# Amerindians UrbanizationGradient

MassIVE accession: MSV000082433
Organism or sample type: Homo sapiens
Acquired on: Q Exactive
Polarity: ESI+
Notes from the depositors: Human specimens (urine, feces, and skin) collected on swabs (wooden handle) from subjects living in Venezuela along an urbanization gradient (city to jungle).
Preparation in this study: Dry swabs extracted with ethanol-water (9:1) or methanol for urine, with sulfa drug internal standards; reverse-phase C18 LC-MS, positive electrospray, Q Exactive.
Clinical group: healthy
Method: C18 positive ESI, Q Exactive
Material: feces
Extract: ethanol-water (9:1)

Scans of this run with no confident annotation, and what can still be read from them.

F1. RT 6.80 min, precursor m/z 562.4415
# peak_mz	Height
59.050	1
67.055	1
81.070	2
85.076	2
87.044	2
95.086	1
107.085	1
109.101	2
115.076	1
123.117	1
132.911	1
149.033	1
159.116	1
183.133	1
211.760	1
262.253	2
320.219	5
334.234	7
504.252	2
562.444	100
Tentatively CC(C)CCCCCCCCCCCC(=O)OC(CCCCCCCCCC(C)C)CC(=O)NCC(=O)O or a related isomer (C32H61NO5, [M+Na]+). Class: Carboxylic acids and derivatives. Another ion of the same compound would help confirm this. Confidence 0.51.
Peaks:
  562.444 C32H61NNaO5+ precursor
  334.234 C18H33NNaO3+
  320.219 C17H31NNaO3+
  262.253 C18H32N+
  159.116 C12H15+
  123.117 C9H15+
  115.076 C6H11O2+
  109.101 C8H13+
  107.085 C8H11+
  95.086 C7H11+
  87.044 C4H7O2+
  81.070 C6H9+
  67.055 C5H7+
  59.050 C3H7O+

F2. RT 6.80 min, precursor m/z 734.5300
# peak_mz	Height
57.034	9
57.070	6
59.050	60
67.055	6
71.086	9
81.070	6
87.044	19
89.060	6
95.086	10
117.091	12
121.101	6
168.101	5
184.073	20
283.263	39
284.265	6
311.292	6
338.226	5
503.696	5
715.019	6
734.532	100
Small ions: 95.086 C7H11+, 89.060 C4H9O2+, 87.044 C4H7O2+, 81.070 C6H9+, 71.086 C5H11+, 67.055 C5H7+, 59.050 C3H7O+, 57.070 C4H9+, 57.034 C3H5O+. Tentative formulas, best first: C39H77NO9P+ (score 0.39, explains 84%).

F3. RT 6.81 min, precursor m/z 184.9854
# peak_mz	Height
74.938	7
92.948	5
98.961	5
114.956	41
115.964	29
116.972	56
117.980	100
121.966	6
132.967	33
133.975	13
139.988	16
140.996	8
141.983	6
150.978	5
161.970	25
Likely inorganic or metal-containing ion. Confidence 0.80.

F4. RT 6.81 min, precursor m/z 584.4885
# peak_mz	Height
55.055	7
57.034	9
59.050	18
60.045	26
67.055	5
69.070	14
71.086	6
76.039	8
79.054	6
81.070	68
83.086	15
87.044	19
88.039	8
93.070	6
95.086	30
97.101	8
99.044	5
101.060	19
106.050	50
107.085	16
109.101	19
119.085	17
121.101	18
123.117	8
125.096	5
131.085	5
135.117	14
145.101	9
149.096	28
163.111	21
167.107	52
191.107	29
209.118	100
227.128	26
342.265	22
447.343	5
Tentative composition C34H66NO6+. The call may need more than this one scan. Confidence 0.56.
Peaks:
  342.265 C19H36NO4+
  227.128 C12H19O4+
  209.118 C12H17O3+
  191.107 C12H15O2+
  167.107 C10H15O2+
  163.111 C11H15O+
  149.096 C10H13O+
  145.101 C11H13+
  135.117 C10H15+
  131.085 C10H11+
  125.096 C8H13O+
  123.117 C9H15+
  119.085 C9H11+
  109.101 C8H13+
  107.085 C8H11+
  106.050 C3H8NO3+
  101.060 C5H9O2+
  99.044 C5H7O2+
  97.101 C7H13+
  95.086 C7H11+
  93.070 C7H9+
  88.039 C3H6NO2+
  87.044 C4H7O2+
  83.086 C6H11+
  81.070 C6H9+
  79.054 C6H7+
  76.039 C2H6NO2+
  71.086 C5H11+
  69.070 C5H9+
  67.055 C5H7+
  60.045 C2H6NO+
  59.050 C3H7O+
  57.034 C3H5O+
  55.055 C4H7+

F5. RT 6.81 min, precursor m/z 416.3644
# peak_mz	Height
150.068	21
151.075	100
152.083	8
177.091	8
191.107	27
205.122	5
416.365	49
Tentative formulas, best first: C24H51NO2P+ (score 0.14, explains 94%).

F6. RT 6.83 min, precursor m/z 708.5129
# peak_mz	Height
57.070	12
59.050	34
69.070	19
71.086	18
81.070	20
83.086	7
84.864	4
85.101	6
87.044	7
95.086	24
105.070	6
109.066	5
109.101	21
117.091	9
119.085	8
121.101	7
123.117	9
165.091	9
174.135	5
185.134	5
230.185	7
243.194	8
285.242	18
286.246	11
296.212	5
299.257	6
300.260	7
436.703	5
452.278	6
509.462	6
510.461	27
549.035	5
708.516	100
C42H71NNaO6+; most likely C42H71NO6 as [M+Na]+. No structure assigned. Class: Steroids and steroid derivatives. Another ion of the same compound would help confirm this. Confidence 0.87.
Peaks:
  708.516 C42H71NNaO6+ precursor
  509.462 C35H59NO+•
  452.278 C26H39NNaO4+
  299.257 C18H35O3+
  285.242 C17H33O3+
  243.194 C14H27O3+
  165.091 C10H13O2+
  123.117 C9H15+
  119.085 C9H11+
  117.091 C6H13O2+
  109.101 C8H13+
  109.066 C7H9O+
  105.070 C8H9+
  95.086 C7H11+
  87.044 C4H7O2+
  85.101 C6H13+
  83.086 C6H11+
  81.070 C6H9+
  71.086 C5H11+
  69.070 C5H9+
  59.050 C3H7O+
  57.070 C4H9+

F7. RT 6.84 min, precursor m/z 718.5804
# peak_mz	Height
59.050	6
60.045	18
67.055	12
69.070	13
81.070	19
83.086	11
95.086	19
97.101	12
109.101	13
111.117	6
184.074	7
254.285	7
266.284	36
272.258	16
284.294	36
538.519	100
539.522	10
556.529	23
A weak lead: HexCer 34:0;O3, C40H79NO9, [M+H]+. Confidence 0.57.
Peaks:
  556.529 C34H70NO4+
  538.519 C34H68NO3+
  284.294 C18H38NO+
  272.258 C16H34NO2+
  266.284 C18H36N+
  254.285 C17H36N+
  111.117 C8H15+
  109.101 C8H13+
  97.101 C7H13+
  95.086 C7H11+
  83.086 C6H11+
  81.070 C6H9+
  69.070 C5H9+
  67.055 C5H7+
  60.045 C2H6NO+
  59.050 C3H7O+

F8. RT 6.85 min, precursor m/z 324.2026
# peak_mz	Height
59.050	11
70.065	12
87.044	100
C14H30NO7+; most likely C14H26O7 as [M+NH4]+. No structure assigned. Confidence 0.73.
Peaks:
  87.044 C4H7O2+
  59.050 C3H7O+

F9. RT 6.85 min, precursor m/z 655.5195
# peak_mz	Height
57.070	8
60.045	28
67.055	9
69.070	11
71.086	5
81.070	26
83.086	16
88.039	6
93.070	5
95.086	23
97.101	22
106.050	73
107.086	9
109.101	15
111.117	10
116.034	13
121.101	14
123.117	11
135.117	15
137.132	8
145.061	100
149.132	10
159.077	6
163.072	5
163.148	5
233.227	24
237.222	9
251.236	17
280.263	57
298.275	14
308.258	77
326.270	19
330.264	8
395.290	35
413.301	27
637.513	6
C37H71N2O7+; most likely C37H70N2O7 as [M+H]+. No structure assigned. Confidence 1.00.
Peaks:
  637.513 C37H69N2O6+ loss of H2O
  413.301 C22H41N2O5+
  395.290 C22H39N2O4+
  330.264 C18H36NO4+
  326.270 C19H36NO3+
  308.258 C19H34NO2+
  298.275 C18H36NO2+
  280.263 C18H34NO+
  251.236 C17H31O+
  237.222 C16H29O+
  233.227 C17H29+
  163.148 C12H19+
  163.072 C5H11N2O4+
  159.077 C6H11N2O3+
  149.132 C11H17+
  145.061 C5H9N2O3+
  137.132 C10H17+
  135.117 C10H15+
  123.117 C9H15+
  116.034 C4H6NO3+
  111.117 C8H15+
  109.101 C8H13+
  107.086 C8H11+
  106.050 C3H8NO3+
  97.101 C7H13+
  95.086 C7H11+
  93.070 C7H9+
  88.039 C3H6NO2+
  83.086 C6H11+
  81.070 C6H9+
  71.086 C5H11+
  69.070 C5H9+
  67.055 C5H7+
  60.045 C2H6NO+
  57.070 C4H9+
Chance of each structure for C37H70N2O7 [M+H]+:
  CC(C)CCCCCCCCCCCC(=O)OC(CCCCCCCCCCCC(C)C)CC(=O)NCC(=O)NC(CO)C(=O)O: 30%
  NAGlySer 15:0/17:0, CCCCCCCCCCCCCCC(=O)OC(CCCCCCCC)CCCCCCCC(=O)NCC(=O)NC(CO)C(=O)O: 3%
  other: 67%

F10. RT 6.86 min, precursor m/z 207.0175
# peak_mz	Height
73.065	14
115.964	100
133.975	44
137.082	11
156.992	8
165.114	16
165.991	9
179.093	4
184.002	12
Likely inorganic or metal-containing ion. This scan alone may not settle the call. Confidence 0.78.

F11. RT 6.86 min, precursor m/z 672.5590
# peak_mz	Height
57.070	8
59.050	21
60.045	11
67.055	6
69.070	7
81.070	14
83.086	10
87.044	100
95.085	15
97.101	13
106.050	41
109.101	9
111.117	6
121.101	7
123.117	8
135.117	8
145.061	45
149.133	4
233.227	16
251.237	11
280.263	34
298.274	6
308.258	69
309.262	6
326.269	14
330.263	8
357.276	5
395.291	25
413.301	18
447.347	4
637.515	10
Small ions: 135.117 C10H15+, 123.117 C9H15+, 111.117 C8H15+, 109.101 C8H13+, 106.050 C3H8NO3+, 97.101 C7H13+, 95.085 C7H11+, 87.044 C4H7O2+, 83.086 C6H11+, 81.070 C6H9+, 69.070 C5H9+, 67.055 C5H7+, 60.045 C2H6NO+, 59.050 C3H7O+, 57.070 C4H9+.

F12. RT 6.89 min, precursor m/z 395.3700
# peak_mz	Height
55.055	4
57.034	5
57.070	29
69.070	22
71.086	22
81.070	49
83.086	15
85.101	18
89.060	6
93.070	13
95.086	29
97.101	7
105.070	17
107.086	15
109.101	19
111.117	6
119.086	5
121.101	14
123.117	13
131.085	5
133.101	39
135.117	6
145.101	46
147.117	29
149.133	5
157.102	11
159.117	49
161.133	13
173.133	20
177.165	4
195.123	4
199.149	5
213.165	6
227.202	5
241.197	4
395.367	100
C29H47+; most likely C29H50O2 as [M+H-2H2O]+. No structure assigned. Class: Steroids and steroid derivatives. Confidence 0.85.
Peaks:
  395.367 C29H47+ precursor
  213.165 C16H21+
  199.149 C15H19+
  177.165 C13H21+
  173.133 C13H17+
  161.133 C12H17+
  159.117 C12H15+
  157.102 C12H13+
  149.133 C11H17+
  147.117 C11H15+
  145.101 C11H13+
  135.117 C10H15+
  133.101 C10H13+
  131.085 C10H11+
  123.117 C9H15+
  119.086 C9H11+
  111.117 C8H15+
  109.101 C8H13+
  107.086 C8H11+
  105.070 C8H9+
  97.101 C7H13+
  95.086 C7H11+
  93.070 C7H9+
  85.101 C6H13+
  83.086 C6H11+
  81.070 C6H9+
  71.086 C5H11+
  69.070 C5H9+
  57.070 C4H9+
  55.055 C4H7+

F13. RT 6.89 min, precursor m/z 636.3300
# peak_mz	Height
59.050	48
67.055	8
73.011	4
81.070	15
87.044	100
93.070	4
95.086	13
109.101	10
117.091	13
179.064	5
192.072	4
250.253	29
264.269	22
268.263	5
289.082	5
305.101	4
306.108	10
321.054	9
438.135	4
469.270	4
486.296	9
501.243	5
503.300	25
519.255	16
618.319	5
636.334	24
Small ions: 109.101 C8H13+, 95.086 C7H11+, 87.044 C4H7O2+, 81.070 C6H9+, 67.055 C5H7+, 59.050 C3H7O+.

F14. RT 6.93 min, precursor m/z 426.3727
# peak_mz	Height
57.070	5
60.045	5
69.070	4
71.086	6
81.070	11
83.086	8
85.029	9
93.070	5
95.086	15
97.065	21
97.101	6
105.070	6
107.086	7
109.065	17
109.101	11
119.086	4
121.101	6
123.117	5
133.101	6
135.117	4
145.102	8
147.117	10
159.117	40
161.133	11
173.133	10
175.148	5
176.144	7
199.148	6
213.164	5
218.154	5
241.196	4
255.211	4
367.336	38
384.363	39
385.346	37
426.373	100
Losses from the precursor: C2H2O to 384.363. Tentative formulas, best first: C29H48NO+ (score 0.83, explains 96%). If right, neutral C29H47NO, [M+H]+. Under C29H48NO+: fragment formulas: 385.346 C27H45O+, 384.363 C27H46N+, 367.336 C27H43+, 255.211 C19H27+, 241.196 C18H25+, 218.154 C14H20NO+, 213.164 C16H21+, 199.148 C15H19+, 176.144 C12H18N+, 175.148 C13H19+, 173.133 C13H17+, 161.133 C12H17+, 159.117 C12H15+, 147.117 C11H15+, 145.102 C11H13+, 135.117 C10H15+, 133.101 C10H13+, 123.117 C9H15+, 119.086 C9H11+, 109.101 C8H13+, 109.065 C7H9O+, 107.086 C8H11+, 105.070 C8H9+, 97.101 C7H13+, 97.065 C6H9O+, 95.086 C7H11+, 93.070 C7H9+, 83.086 C6H11+, 81.070 C6H9+, 71.086 C5H11+, 69.070 C5H9+, 60.045 C2H6NO+, 57.070 C4H9+.

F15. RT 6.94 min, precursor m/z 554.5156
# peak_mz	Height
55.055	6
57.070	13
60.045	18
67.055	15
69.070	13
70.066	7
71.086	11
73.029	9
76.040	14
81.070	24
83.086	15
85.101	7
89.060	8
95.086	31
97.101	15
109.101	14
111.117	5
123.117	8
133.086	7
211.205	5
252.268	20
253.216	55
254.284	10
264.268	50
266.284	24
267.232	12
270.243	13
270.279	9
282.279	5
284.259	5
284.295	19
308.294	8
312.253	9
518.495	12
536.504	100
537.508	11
Tentative composition C34H68NO4+. This scan alone may not settle the call. Confidence 0.70.
Peaks:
  536.504 C34H66NO3+ loss of H2O
  518.495 C34H64NO2+ loss of 2 H2O
  312.253 C18H34NO3+
  308.294 C20H38NO+
  284.295 C18H38NO+
  284.259 C17H34NO2+
  282.279 C18H36NO+
  270.279 C17H36NO+
  270.243 C16H32NO2+
  267.232 C17H31O2+
  266.284 C18H36N+
  264.268 C18H34N+
  254.284 C17H36N+
  253.216 C16H29O2+
  252.268 C17H34N+
  211.205 C14H27O+
  123.117 C9H15+
  111.117 C8H15+
  109.101 C8H13+
  97.101 C7H13+
  95.086 C7H11+
  85.101 C6H13+
  83.086 C6H11+
  81.070 C6H9+
  76.040 C2H6NO2+
  73.029 C3H5O2+
  71.086 C5H11+
  70.066 C4H8N+
  69.070 C5H9+
  67.055 C5H7+
  60.045 C2H6NO+
  57.070 C4H9+
  55.055 C4H7+

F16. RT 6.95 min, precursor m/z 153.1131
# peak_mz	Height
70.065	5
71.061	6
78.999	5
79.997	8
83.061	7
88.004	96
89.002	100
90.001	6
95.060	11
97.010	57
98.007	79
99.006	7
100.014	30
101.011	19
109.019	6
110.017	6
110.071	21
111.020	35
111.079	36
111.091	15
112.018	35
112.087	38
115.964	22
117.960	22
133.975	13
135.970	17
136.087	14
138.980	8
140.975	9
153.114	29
Tentative composition C7H13N4+. Some main peaks are unassigned, so the spectrum may be mixed.
